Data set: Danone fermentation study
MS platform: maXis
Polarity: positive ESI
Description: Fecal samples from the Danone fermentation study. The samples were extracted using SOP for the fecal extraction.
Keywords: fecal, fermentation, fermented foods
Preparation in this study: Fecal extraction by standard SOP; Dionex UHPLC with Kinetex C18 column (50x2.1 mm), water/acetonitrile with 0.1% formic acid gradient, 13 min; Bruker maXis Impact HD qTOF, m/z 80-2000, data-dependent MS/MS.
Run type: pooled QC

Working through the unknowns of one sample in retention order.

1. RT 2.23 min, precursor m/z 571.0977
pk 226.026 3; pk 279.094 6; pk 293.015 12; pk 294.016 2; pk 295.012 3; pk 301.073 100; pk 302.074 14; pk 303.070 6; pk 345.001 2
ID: Ranked ion formulas (unconfirmed): C29H19N2O11+, score 0.09. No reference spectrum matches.

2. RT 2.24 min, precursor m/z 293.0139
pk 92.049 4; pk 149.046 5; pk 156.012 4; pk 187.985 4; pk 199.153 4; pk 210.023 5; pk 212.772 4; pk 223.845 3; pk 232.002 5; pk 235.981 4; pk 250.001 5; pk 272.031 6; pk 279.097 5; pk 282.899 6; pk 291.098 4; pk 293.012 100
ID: Composition C9H10N4NaO2S2+; not identified further. Another ion of the same compound would help confirm this.

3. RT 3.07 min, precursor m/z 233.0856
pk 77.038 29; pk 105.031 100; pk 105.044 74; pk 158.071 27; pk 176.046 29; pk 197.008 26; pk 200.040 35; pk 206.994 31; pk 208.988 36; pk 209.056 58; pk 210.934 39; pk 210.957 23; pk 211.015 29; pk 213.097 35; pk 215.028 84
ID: Low-mass fragments fit 158.071 C9H8N3+, 105.044 C6H5N2+. No confident formula. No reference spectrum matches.

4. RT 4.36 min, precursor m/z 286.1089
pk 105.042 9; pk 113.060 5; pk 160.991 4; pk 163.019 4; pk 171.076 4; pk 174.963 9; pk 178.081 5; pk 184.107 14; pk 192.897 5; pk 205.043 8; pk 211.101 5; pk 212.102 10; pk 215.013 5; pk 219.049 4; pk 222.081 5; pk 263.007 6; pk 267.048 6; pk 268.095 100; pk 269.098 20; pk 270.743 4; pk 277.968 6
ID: Low-mass fragments fit 113.060 C6H9O2+. Ranked ion formulas (unconfirmed): C16H16NO4+, score 0.40. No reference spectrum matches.

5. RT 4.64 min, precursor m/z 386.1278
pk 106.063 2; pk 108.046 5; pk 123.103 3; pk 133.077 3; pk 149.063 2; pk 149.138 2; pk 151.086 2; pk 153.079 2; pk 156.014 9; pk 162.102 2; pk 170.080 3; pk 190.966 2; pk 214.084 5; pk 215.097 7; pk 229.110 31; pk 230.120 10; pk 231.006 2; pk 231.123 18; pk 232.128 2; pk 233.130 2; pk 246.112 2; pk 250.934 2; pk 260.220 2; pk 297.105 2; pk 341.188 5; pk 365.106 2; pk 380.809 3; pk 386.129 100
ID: Ion C18H20N5O3S+, likely [M+H]+ of C18H19N5O3S; structure open. A better scan would help confirm this. (p = 0.92).
Fragment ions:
  133.077 = C8H9N2+
  149.063 = C6H13O2S+
  151.086 = C8H11N2O+
  162.102 = C9H12N3+
  170.080 = C8H12NO3+
  214.084 = C11H10N4O+•
  215.097 = C8H15N4OS+
  231.123 = C12H15N4O+
  246.112 = C14H16NO3+
  297.105 = C17H17N2OS+
  386.129 = C18H20N5O3S+ precursor

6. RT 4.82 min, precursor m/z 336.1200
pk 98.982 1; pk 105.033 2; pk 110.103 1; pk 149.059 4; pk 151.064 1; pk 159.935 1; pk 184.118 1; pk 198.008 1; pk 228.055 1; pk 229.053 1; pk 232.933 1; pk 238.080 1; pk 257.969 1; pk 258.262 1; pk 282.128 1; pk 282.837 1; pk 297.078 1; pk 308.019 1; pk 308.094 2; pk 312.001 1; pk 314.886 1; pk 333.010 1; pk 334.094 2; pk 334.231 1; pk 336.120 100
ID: Composition C18H19NNaO4+; not identified further. Another ion of the same compound would help confirm this.

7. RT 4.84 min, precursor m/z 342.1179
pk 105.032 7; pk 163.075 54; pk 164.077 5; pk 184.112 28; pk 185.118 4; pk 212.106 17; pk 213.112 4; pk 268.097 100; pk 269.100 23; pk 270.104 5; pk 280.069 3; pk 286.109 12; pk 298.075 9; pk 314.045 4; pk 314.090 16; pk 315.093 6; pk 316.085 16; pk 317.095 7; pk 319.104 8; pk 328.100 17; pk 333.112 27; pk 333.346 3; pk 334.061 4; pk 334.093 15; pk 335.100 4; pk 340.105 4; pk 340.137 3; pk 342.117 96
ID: Best ion formula, uncertain: C15H20NO8+. This spectrum alone may not be enough to confirm it.

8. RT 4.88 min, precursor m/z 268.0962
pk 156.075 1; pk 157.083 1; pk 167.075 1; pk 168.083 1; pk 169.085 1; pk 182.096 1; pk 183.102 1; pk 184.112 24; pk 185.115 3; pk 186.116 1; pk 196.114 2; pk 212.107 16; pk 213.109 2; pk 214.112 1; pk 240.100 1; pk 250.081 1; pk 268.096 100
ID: Best ion formula, uncertain: C16H14NO3+. Possibly formed in the source. (p = 0.89).
Fragment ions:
  182.096 = C13H12N+
  184.112 = C13H14N+
  212.107 = C14H14NO+
  268.096 = C16H14NO3+ precursor
